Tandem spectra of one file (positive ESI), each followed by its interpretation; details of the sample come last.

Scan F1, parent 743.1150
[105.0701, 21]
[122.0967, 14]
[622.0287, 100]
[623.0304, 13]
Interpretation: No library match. No confident formula. Fragments with one fitting formula: 122.0967 C8H12N+, 105.0701 C8H9+. It comes off at 0.7 min.

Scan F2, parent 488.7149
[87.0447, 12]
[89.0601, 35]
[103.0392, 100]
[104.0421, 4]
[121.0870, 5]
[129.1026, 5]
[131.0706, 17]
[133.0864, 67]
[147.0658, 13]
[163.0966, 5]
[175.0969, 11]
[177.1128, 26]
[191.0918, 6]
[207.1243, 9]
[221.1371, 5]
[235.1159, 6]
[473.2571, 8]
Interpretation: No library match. No confident formula. Fragments with one fitting formula: 147.0658 C6H11O4+, 131.0706 C6H11O3+, 129.1026 C6H13N2O+, 103.0392 C4H7O3+, 89.0601 C4H9O2+, 87.0447 C4H7O2+. It comes off at 3.1 min.

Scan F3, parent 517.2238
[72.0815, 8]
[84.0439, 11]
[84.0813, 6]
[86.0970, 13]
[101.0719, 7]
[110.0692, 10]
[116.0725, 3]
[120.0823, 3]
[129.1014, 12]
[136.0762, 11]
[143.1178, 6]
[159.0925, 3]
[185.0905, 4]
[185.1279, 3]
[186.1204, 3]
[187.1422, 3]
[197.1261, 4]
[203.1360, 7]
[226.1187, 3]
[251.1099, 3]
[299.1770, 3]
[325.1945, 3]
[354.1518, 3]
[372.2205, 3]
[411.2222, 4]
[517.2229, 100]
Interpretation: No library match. No confident formula. Fragments with one fitting formula: 159.0925 C10H11N2+, 136.0762 C8H10NO+, 86.0970 C5H12N+, 84.0813 C5H10N+, 72.0815 C4H10N+. It comes off at 3.1 min.

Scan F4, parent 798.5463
[312.2900, 5] "C19H38NO2+"
[520.5073, 4]
[536.5059, 34] "C34H66NO3+"
[537.5102, 13]
[538.5203, 100] "C34H68NO3+"
[539.5244, 37]
[540.5264, 7]
Interpretation: Likely the lipid PI-Cer 34:0;O3 (C40H80NO12P, [M+H]+). It comes off at 7.6 min.

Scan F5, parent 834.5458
[128.9538, 4]
[133.0867, 6]
[283.0197, 84] "C6H13NaO9P+"
[284.0289, 6]
[348.2908, 24] "C22H38NO2+"
[566.3087, 6]
[572.5037, 44] "C35H67NNaO3+"
[573.5019, 13]
[574.5185, 100] "C35H69NNaO3+"
[575.5222, 34]
[576.5233, 10]
[592.5362, 9]
[593.5361, 5]
[654.4881, 6]
[832.5272, 39]
[834.5518, 99] "precursor"
Interpretation: Likely the lipid PI-Cer 35:0;O3 (C41H82NO12P, [M+Na]+). Another ion of the same compound would help confirm this. It comes off at 8.4 min.

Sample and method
Source: Homo sapiens
Acquired on: maXis
Study design: Fecal samples from people with HIV who use opioids and methamphetamine were profiled by untargeted metabolomics. Each sample was run with and without a buffer, alongside blanks and standard mixes. The design mainly compares the two preparations.
Preparation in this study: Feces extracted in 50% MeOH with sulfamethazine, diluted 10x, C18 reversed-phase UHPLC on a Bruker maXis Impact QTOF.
Sample: clinical group: HIV infection with opioid and methamphetamine addiction; method: C18 RP-UHPLC, Bruker maXis Impact; material: feces; extract: 50% methanol; treatment: with buffer
Data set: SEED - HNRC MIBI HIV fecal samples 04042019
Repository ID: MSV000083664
